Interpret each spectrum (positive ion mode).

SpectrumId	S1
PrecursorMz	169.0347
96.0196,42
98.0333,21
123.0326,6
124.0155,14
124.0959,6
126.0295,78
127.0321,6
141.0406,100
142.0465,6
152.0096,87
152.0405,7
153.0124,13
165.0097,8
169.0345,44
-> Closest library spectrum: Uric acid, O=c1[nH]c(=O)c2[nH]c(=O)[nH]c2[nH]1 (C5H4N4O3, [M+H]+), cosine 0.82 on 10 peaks; too weak to name it. Tentative formulas, best first: C5H5N4O3+ 0.99. The first would be C5H4N4O3 as [M+H]+. Assuming C5H5N4O3+: fragment formulas: 141.0406 C4H5N4O2+, 126.0295 C4H4N3O2+, 96.0196 C3H2N3O+. Neutral losses: CO to 141.0406, HNCO to 126.0295. It comes off at 0.3 min.

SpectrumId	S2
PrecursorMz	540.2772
110.0726,4
138.0645,8
225.0978,22 C9H13N4O3+
235.0790,11
236.0732,7
253.0910,100
254.0926,6
306.1498,6
334.1467,4
352.1611,35 C15H22N5O5+
353.1632,7
437.2519,5 C20H33N6O5+
447.2328,7 C21H31N6O5+ loss of C2H7NO3
465.2436,8 C21H33N6O6+ loss of C2H5NO2
-> Ion formula probably C23H38N7O8+. Estimated probability 0.54. It comes off at 0.9 min.

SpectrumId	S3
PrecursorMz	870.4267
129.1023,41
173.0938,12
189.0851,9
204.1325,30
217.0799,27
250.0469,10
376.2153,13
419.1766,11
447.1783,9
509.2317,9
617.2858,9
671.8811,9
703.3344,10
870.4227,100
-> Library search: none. No formula scored well. Low-mass fragments fit 129.1023 C6H13N2O+. It comes off at 2.9 min.

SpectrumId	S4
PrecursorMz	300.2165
100.0748,54 C5H10NO+
109.0975,6
110.0716,6
128.0698,100 C6H10NO2+
129.0732,7
142.0868,54 C7H12NO2+
145.1005,7 C11H13+
152.9513,6
155.0628,6
162.9165,7
188.0973,7
197.8972,6
200.9496,6
242.8546,6
-> Ion formula probably C16H30NO4+. This scan alone may not settle the call. Estimated probability 0.84. It comes off at 4.5 min.

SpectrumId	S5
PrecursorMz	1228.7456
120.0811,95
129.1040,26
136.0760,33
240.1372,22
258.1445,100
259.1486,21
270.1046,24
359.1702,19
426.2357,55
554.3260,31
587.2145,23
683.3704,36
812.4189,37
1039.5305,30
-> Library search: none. No formula scored well. Low-mass fragments fit 136.0760 C8H10NO+, 120.0811 C8H10N+. Commonly read as 136.0760 (tyrosine immonium), 120.0811 (phenylalanine immonium), though other structures fit. It comes off at 5.1 min.

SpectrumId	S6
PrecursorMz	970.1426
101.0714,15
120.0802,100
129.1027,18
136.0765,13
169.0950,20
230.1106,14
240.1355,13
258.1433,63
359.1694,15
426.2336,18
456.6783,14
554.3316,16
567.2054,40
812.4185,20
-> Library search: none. No formula scored well. Low-mass fragments fit 129.1027 C6H13N2O+, 120.0802 C8H10N+, 101.0714 C4H9N2O+. Commonly read as 120.0802 (phenylalanine immonium), though other structures fit. It comes off at 5.1 min.

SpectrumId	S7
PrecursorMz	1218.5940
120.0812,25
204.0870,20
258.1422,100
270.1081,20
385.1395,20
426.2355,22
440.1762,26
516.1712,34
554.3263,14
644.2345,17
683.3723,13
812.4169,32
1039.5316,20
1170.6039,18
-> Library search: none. No formula scored well. Low-mass fragments fit 120.0812 C8H10N+. Commonly read as 120.0812 (phenylalanine immonium), though other structures fit. It comes off at 5.2 min.

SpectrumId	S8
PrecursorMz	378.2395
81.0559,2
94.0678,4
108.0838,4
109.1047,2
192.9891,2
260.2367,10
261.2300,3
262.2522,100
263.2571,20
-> Ion formula C18H37NO5P+; adduct and structure open. It comes off at 5.5 min.

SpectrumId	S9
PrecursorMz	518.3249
104.1073,12 C5H14NO+
124.9980,6
146.9801,4
184.0724,100 C5H15NO4P+
185.0768,5
311.2575,4 C19H35O3+
335.2599,4
457.2310,3
500.3149,2
518.3243,11 C26H49NO7P+ (precursor)
-> Likely formula C26H48NO7P ([M+H]+, ion C26H49NO7P+). Likely class: Glycerophospholipids. Estimated probability 0.87. It comes off at 6.0 min.

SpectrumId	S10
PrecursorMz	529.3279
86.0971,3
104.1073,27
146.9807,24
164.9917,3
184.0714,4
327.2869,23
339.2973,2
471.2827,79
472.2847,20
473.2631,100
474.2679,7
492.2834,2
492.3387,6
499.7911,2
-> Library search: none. No formula scored well. Neutral losses: C4H8 to 473.2631. Low-mass fragments fit 104.1073 C5H14NO+. Commonly read as 104.1073 (choline), though other structures fit. It comes off at 6.9 min.

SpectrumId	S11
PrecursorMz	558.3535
103.0395,20 C4H7O3+
104.1084,18
121.0657,23
146.9822,33 C2H5NaO4P+
147.0807,20 C10H11O+
191.1415,15 C13H19O+
247.2023,26 C15H28NaO+
291.2329,23 C19H31O2+
353.3029,18
499.2828,100
500.2833,44
501.2929,12 C24H47NaO7P+ loss of C3H7N
555.3520,16
558.3506,13 C27H54NNaO7P+ (precursor)
-> Ion formula probably C27H54NNaO7P+. Likely class: Glycerophospholipids. Estimated probability 0.76. It comes off at 7.0 min.

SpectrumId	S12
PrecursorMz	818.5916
104.1071,21 C5H14NO+
184.0722,100 C5H15NO4P+
185.0763,5
487.2661,2
506.3630,6
507.3735,2
524.3685,21 C26H55NO7P+
525.3762,10 C30H53O7+
526.3745,4
546.3530,3
582.2840,3
800.5887,3
818.5847,3 C44H85NO10P+ (precursor)
-> Likely the lipid PC 36:2;O2 (C44H84NO10P, [M+H]+). Estimated probability 0.76. It comes off at 7.2 min.

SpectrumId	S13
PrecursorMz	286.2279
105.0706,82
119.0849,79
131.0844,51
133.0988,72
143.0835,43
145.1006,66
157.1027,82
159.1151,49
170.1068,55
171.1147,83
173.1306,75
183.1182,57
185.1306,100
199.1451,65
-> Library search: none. No formula scored well. Low-mass fragments fit 145.1006 C11H13+, 131.0844 C10H11+, 119.0849 C9H11+, 105.0706 C8H9+. It comes off at 7.8 min.

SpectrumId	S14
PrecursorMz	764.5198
87.0484,9
133.0846,12
147.1013,9 C7H15O3+
159.1210,10
169.1003,9 C13H13+
184.0718,74 C5H15NO4P+
185.0763,10
201.1636,8 C15H21+
233.1051,8
313.2735,20 C19H37O3+
506.3602,9 C26H53NO6P+
534.8387,9
623.5073,100
624.5044,41
-> Ion formula C43H75NO8P+; adduct and structure open. Likely class: Glycerophospholipids. Estimated probability 0.98. It comes off at 8.6 min.

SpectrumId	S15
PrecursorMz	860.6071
184.0714,12 C9H12O4+•
250.2508,8 C17H32N+
262.2511,100 C18H32N+
263.2550,16
280.2616,14 C18H34NO+
281.2660,3
500.4818,10 C34H62NO+
501.4844,4
518.4922,35 C34H64NO2+
519.4924,15
680.5474,11 C40H74NO7+
681.5493,5
842.5994,6 C46H84NO12+ loss of H2O
843.5972,3
-> A weak lead: Hex2Cer 34:2;O2, C46H85NO13, [M+H]+. Estimated probability 0.76. It comes off at 8.8 min.

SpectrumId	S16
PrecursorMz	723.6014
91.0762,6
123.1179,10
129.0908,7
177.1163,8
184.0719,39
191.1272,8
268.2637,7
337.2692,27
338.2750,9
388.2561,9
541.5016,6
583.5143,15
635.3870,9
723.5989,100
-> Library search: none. No formula scored well. It comes off at 8.9 min.

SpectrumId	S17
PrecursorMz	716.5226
184.0720,4
252.2686,29 C17H34N+
253.2687,5
264.2668,100 C18H34N+
265.2705,13
282.2776,16 C18H36NO+
506.4969,7
518.4934,21 C34H64NO2+
519.4941,11 C38H63+
520.5046,7 C34H66NO2+
536.5000,10 C34H66NO3+
575.5024,19 C37H67O4+
576.5065,9
698.5562,5
-> Likely formula C39H74NO8P ([M+H]+, ion C39H75NO8P+). Likely class: Glycerophospholipids. This scan alone may not settle the call. Estimated probability 0.90. It comes off at 9.5 min.

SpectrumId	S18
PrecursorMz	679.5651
109.1046,13
123.1179,11
147.1160,22 C11H15+
149.1303,18
161.1339,36
175.1465,22
218.1944,15
229.1974,15
257.2260,10 C19H29+
259.2424,15 C19H31+
293.2097,44 C18H29O3+
294.2128,20
369.3485,100 C27H45+
370.3568,27 C27H46+•
-> Ion formula probably C45H75O4+. Likely class: Steroids and steroid derivatives. Estimated probability 0.78. It comes off at 9.8 min.

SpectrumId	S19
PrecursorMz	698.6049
110.1048,9
147.1170,15 C11H15+
151.1458,11
161.1295,8
165.1603,13
189.1635,11 C14H21+
201.1619,9
243.2179,12
257.2240,17
273.2568,19 C20H33+
287.2741,12 C21H35+
333.2047,30 C20H29O4+
369.3503,100 C27H45+
370.3513,40
-> A weak lead: CE 18:2;O2, C45H76O4, [M+NH4]+. Estimated probability 0.59. It comes off at 9.9 min.

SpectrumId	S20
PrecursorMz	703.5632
184.0699,6
223.0675,3
333.2013,8 C18H30NaO4+
334.2123,2
335.2172,100 C18H32NaO4+
336.2202,17
355.0693,6
356.0740,3
369.3477,3
701.5489,5
703.5613,89 C45H76NaO4+ (precursor)
-> Likely formula C45H76O4 ([M+Na]+, ion C45H76NaO4+). Estimated probability 0.72. It comes off at 9.9 min.

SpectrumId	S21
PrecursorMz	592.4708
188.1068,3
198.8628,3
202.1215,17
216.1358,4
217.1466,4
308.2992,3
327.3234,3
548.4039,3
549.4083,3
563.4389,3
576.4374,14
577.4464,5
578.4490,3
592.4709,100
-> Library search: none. Tentative formulas, best first: C32H67NO6P+ 0.13. It comes off at 10.4 min.

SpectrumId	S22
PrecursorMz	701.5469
333.2012,100 C18H30NaO4+
334.2044,20
355.0639,4
701.5468,68 C45H74NaO4+ (precursor)
-> Likely formula C45H74O4 ([M+Na]+, ion C45H74NaO4+). This scan alone may not settle the call. Estimated probability 0.74. It comes off at 10.5 min.

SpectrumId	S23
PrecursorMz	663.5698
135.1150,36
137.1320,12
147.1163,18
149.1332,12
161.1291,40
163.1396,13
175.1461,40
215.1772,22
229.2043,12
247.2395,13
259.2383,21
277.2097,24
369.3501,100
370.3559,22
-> [M+H]+ of C45H74O3; a weak lead is CCCCc1cc(C)c(CCCCCCCCC(=O)OC2CCC3(C)C(=CCC4C3CCC3(C)C(C(C)CCCC(C)C)CCC43)C2)o1 or something close to it. Some main peaks are unassigned, so the spectrum may be mixed. It comes off at 11.7 min.

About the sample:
Species: Mus musculus
Mass spectrometer: impact
Method: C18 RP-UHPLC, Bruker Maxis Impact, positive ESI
Material: caecum tissue
Extract: methanol-water (1:1)
Health: colorectal cancer
Title: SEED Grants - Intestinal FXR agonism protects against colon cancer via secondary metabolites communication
Keywords: SEED Grants, Mouse, GNPS, Metabolomics
